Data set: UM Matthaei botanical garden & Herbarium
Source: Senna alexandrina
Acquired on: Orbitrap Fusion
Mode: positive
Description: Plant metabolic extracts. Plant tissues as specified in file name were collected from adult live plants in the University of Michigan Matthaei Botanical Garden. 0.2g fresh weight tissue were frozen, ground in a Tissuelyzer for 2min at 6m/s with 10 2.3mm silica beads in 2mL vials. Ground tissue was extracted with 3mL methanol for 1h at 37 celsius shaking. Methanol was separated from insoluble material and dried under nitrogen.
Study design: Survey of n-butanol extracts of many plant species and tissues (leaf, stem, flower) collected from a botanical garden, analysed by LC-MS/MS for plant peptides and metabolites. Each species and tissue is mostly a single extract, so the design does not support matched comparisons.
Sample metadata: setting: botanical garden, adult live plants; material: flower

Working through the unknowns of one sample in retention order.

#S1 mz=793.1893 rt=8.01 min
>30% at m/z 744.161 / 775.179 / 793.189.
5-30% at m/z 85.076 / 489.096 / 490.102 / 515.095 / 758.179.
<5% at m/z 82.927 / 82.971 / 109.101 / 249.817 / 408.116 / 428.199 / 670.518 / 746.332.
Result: Precursor loses H2O to 775.179. By mass alone: 85.076 C4H9N2+. Formula: undetermined. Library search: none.

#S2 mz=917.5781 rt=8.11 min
>30% at m/z 551.264 [C33H35N4O4+] / 552.274 / 579.260 [C34H35N4O5+] / 607.254 [C35H35N4O6+] / 639.281 [C36H39N4O7+] / 917.574 [C56H77N4O7+ (precursor)].
5-30% at m/z 503.244 / 521.255 / 547.234 [C33H31N4O4+] / 565.243 [C33H33N4O5+] / 580.267 [C36H38NO6+] / 606.246 [C35H34N4O6+•] / 621.232 / 799.548 / 830.565 / 885.550 [C55H73N4O6+ (loss of CH4O)].
<5% at m/z 480.250 [C27H34N3O5+] / 520.248 / 595.251 / 638.269 / 858.554 / 899.536.
Result: Tentative composition C56H77N4O7+.
Ranked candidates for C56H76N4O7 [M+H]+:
  0.27 C=Cc1c(C)c2cc3nc(c4c5nc(cc6[nH]c(cc1[nH]2)c(C)c6CC)C(C)=C5C(=O)OC4(OC)C(=O)OC)C(CCC(=O)OCC=C(C)CCCC(C)CCCC(C)CCCC(C)C)C3C
  0.04 C=Cc1c2[nH]c(c1C)C=C1N=C(C(=C(O)C(=O)OC)C3=NC(=CC4=NC(=C2)C(C)=C4CC)C(C)=C3C(=O)OC)C(CCC(=O)OCC=C(C)CCCC(C)CCCC(C)CCCC(C)C)C1C
  0.69 none of these

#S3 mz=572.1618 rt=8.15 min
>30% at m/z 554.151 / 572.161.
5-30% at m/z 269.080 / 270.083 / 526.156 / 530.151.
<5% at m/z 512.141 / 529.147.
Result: Tentative composition C32H27O10+. The selected precursor is its M+1 isotope peak.
